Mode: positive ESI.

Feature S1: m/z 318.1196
85.0285=20 (C4H5O2+)
95.0502=11 (C6H7O+)
97.0295=5
121.0285=10 (C7H5O2+)
127.0406=8
139.0391=100 (C7H7O3+)
140.0423=7
145.0496=11 (C6H9O4+)
276.9944=4
Assignment: Tentatively Benzoic acid + 1O, O-Hex, O=C(O)c1ccc(OC2OC(CO)C(O)C(O)C2O)cc1 or a related isomer (C13H16O8, [M+NH4]+). Class: Organooxygen compounds. Estimated probability 0.61. RT 50 s.
Structure candidates for C13H16O8 [M+NH4]+, most likely first: Benzoic acid + 1O, O-Hex, O=C(O)c1ccc(OC2OC(CO)C(O)C(O)C2O)cc1 (0.14); glucosyl salicylate, O=C(OC1OC(CO)C(O)C(O)C1O)c1ccccc1O (0.04); 1-(4-Hydroxybenzoyl)glucose, O=C(OC1OC(CO)C(O)C(O)C1O)c1ccc(O)cc1 (0.04); none of these (0.78)

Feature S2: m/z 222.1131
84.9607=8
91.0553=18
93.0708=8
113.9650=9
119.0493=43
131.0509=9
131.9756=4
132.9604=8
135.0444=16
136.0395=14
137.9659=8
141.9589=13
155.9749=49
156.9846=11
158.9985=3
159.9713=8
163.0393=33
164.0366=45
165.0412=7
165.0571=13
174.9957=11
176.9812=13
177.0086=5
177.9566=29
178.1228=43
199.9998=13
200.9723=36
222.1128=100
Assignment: Composition C12H16NO3+; not identified further. RT 50 s.

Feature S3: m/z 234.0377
84.9600=14
89.1074=13
117.0712=5
133.0665=18
145.0668=14
147.0442=56 (C9H7O2+ loss of H2NNaO3)
161.0211=100 (C7H6NaO3+ loss of C2H3NO2)
161.0597=14
162.0244=13
164.0171=17
164.0364=10
166.0524=5
177.0551=11
179.1073=9
189.0545=8
210.9508=10
218.1215=7
228.9658=6
234.0410=8
Assignment: Ion C9H9NNaO5+, likely [M+Na]+ of C9H9NO5; structure open. This ion alone may not settle the call. Estimated probability 0.90. RT 52 s.

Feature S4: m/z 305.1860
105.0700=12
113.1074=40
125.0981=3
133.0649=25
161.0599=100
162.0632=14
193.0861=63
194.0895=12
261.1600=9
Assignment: Ranked ion formulas (unconfirmed): C17H25N2O3+, score 0.85. Top candidate: [M+H]+ of C17H24N2O3. Assuming C17H25N2O3+: fragments: 261.1600 C15H21N2O2+, 193.0861 C11H13O3+, 161.0599 C10H9O2+, 133.0649 C9H9O+, 113.1074 C6H13N2+, 105.0700 C8H9+. RT 53 s.

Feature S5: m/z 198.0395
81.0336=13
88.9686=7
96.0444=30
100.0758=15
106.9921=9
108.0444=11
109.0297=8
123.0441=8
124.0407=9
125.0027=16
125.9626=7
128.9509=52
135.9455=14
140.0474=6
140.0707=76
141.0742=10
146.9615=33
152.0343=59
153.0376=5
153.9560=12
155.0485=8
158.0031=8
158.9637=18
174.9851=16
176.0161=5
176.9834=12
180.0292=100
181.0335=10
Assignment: Ion C8H8NO5+, likely [M+H]+ of C8H7NO5; structure open. Much of the strong signal is not assigned to this ion. RT 53 s.

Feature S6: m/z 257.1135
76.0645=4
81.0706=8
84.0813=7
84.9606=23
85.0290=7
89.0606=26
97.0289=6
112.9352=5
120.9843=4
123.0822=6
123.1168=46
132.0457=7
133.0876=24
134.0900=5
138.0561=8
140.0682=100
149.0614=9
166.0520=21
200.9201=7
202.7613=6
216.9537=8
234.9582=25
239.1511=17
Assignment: Best ion formula, uncertain: C11H17N2O5+. A better scan would help confirm this. Much of the strong signal is not assigned to this ion. RT 54 s.

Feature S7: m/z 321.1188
81.0338=48 (C5H5O+)
85.0286=46 (C4H5O2+)
87.0084=7 (C3H3O3+)
97.0235=5
97.0286=35 (C5H5O2+)
99.0441=27 (C5H7O2+)
101.0598=73 (C5H9O2+)
109.0285=37 (C6H5O2+)
125.0612=16
127.0390=100 (C6H7O3+)
127.1714=4
128.0432=5
157.0874=5
160.0386=6
185.0447=24 (C8H9O5+)
191.0721=8
199.0985=7
231.0531=19
256.3141=4
256.9118=6
Assignment: Ion C13H21O9+, likely [M+H]+ of C13H20O9; structure open. Estimated probability 0.79. RT 55 s.

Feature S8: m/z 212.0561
81.0344=12 (C5H5O+)
83.0863=5
84.9605=10
85.0292=9 (C4H5O2+)
88.0758=36
95.0501=8 (C6H7O+)
95.0864=4
97.0290=4
98.9760=4
110.0601=57 (C6H8NO+)
116.9869=4
122.0610=5 (C7H8NO+ loss of C2H2O4)
123.0455=8
138.0549=87 (C7H8NO2+ loss of C2H2O3)
139.0407=9
139.0593=4
149.0608=6
151.0287=4
151.0410=9
158.9987=10
164.0366=14
166.0499=100 (C8H8NO3+ loss of CH2O2)
167.0359=4
167.0558=12
167.0726=22
177.0100=4
194.0481=11
195.0314=10
Assignment: Ion C9H10NO5+, likely [M+H]+ of C9H9NO5; structure open. A better scan would help confirm this. Estimated probability 0.90. RT 56 s.
Structure candidates for C9H9NO5 [M+H]+, most likely first: DIMBOA, COc1ccc2c(c1)OC(O)C(=O)N2O (0.28); none of these (0.72)

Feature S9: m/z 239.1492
84.9605=14
89.0598=100 (C4H9O2+)
95.0862=3
133.0861=35 (C6H13O3+)
180.0311=3
194.9442=19
195.1257=3
217.9625=10
222.9942=4
239.1503=4 (C10H23O6+ (precursor))
Assignment: [M+H]+ of C10H22O6, probably pentaethylene glycol, OCCOCCOCCOCCOCCO. Class: Organooxygen compounds. Estimated probability 0.75. RT 57 s.
Structure candidates for C10H22O6 [M+H]+, most likely first: pentaethylene glycol, OCCOCCOCCOCCOCCO (0.75); none of these (0.25)

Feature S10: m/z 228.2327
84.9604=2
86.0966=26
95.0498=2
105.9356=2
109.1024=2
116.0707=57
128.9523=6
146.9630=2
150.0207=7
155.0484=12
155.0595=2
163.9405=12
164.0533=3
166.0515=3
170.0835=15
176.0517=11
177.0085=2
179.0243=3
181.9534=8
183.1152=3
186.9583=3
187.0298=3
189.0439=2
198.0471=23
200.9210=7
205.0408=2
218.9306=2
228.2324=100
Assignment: Best ion formula, uncertain: C14H30NO+. A better scan would help confirm this. Much of the strong signal is not assigned to this ion. RT 57 s.

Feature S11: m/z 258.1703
81.0708=8 (C6H9+)
84.0815=2
84.9604=4
85.0293=2 (C4H5O2+)
97.0289=2 (C5H5O2+)
98.9765=2
107.0863=2 (C8H11+)
123.1170=33 (C9H15+)
124.1212=3
135.0321=2
140.0685=18
140.1444=6
143.1195=3
172.9547=2
192.0553=3
194.9470=3
197.9580=2
216.9521=2
217.9620=3
234.9342=2
234.9585=4
240.7378=2
258.1699=100 (C13H24NO4+ (precursor))
Assignment: Ion C13H24NO4+, likely [M+NH4]+ of C13H20O4; structure open. A better scan would help confirm this. Estimated probability 0.75. RT 58 s.

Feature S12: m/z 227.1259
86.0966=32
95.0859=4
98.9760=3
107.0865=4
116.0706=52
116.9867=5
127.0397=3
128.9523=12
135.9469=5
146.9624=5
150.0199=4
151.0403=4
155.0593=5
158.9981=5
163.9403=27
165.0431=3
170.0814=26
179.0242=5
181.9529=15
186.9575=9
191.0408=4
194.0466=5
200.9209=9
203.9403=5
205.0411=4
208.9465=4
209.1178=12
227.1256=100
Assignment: Small ions: 170.0814 C8H12NO3+, 86.0966 C5H12N+. RT 58 s.

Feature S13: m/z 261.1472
84.0446=28 (C4H6NO+)
86.0966=100 (C5H12N+)
87.1000=7
109.0286=8 (C6H5O2+)
130.0516=14
132.1019=57 (C6H14NO2+)
133.1070=4
141.0021=3
148.0625=3
170.1198=4
171.0138=5
198.1127=16 (C10H16NO3+ loss of CH5NO2)
237.9092=5
244.1183=14 (C11H18NO5+ loss of NH3)
Assignment: Tentatively gamma-Glutamylleucine, CC(C)CC(NC(=O)CCC(N)C(=O)O)C(=O)O or a related isomer (C11H20N2O5, [M+H]+). Estimated probability 0.65. RT 59 s.
Structure candidates for C11H20N2O5 [M+H]+, most likely first: gamma-Glutamylleucine, CC(C)CC(NC(=O)CCC(N)C(=O)O)C(=O)O (0.37); gamma-Glu-Ile, CCC(C)C(NC(=O)CCC(N)C(=O)O)C(=O)O (0.11); 2-[[(4S)-4-amino-4-carboxybutanoyl]amino]hexanoic acid, CCCCC(NC(=O)CCC(N)C(=O)O)C(=O)O (0.03); none of these (0.49)

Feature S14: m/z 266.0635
89.1075=10
136.0774=3
145.0284=26 (C9H5O2+)
146.0319=6
147.0441=22 (C9H7O2+)
148.0493=3
177.0547=100 (C10H9O3+ loss of H4NNaO3)
178.0582=25
179.0623=3
204.1020=42
205.1054=7
234.0402=4
248.1323=4
266.0635=23 (C10H13NNaO6+ (precursor))
Assignment: Best ion formula, uncertain: C10H13NNaO6+. This ion alone may not settle the call. Estimated probability 0.55. RT 60 s.

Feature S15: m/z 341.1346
81.0344=10 (C5H5O+)
85.0293=9 (C4H5O2+)
99.0448=3
99.0814=12 (C6H11O+)
117.0911=100 (C6H13O2+)
127.0766=3
163.0988=9
207.0764=63 (C10H11N2O3+)
208.0832=9
323.1227=29 (C15H19N2O6+ loss of H2O)
Assignment: Best ion formula, uncertain: C15H21N2O7+. Estimated probability 0.61. RT 60 s.

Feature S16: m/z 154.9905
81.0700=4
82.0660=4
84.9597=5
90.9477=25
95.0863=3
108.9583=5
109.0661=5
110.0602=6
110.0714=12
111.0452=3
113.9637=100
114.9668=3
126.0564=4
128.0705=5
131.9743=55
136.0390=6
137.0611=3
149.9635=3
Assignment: Reads as inorganic or metal-containing ion. Estimated probability 0.80. RT 60 s.

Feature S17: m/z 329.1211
110.0612=7
111.0453=11
125.0600=16 (C7H9O2+)
132.0444=44
150.0565=9
151.0411=6
167.0680=100 (C7H12NaO3+)
168.0692=10
169.0495=54 (C8H9O4+)
185.0423=11 (C6H10NaO5+)
261.0585=9 (C8H14NaO8+ loss of C5H8)
329.1206=66 (C13H22NaO8+ (precursor))
Assignment: Ion C13H22NaO8+, likely [M+Na]+ of C13H22O8; structure open. Estimated probability 0.81. RT 63 s.

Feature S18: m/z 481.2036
140.0701=11 (C7H10NO2+)
259.1234=7 (C18H15N2+)
277.1293=52 (C12H21O7+)
278.1370=9
302.1293=25
319.1512=100 (C13H23N2O7+)
320.1542=16
481.2053=20 (C19H33N2O12+ (precursor))
Assignment: Best ion formula, uncertain: C19H33N2O12+. This ion alone may not settle the call. Estimated probability 0.62. RT 63 s.

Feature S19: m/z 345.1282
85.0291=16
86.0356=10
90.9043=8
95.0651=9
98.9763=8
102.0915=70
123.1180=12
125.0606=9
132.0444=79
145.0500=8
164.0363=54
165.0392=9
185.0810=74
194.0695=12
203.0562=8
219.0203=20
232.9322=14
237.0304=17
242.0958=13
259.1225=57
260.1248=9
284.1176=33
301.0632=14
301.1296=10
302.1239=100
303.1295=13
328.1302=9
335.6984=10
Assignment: Small ions: 102.0915 C5H12NO+, 85.0291 C4H5O2+. RT 64 s.

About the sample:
Species: Zea mays with Bacillus subtilis
MS platform: Q-Exactive
Preparation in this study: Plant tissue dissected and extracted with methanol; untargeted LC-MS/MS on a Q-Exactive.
Treatment: Bacillus subtilis inoculation
Material: corn plant tissue
Extract: methanol
Study: Corn-Bacillus Interaction V
Tags: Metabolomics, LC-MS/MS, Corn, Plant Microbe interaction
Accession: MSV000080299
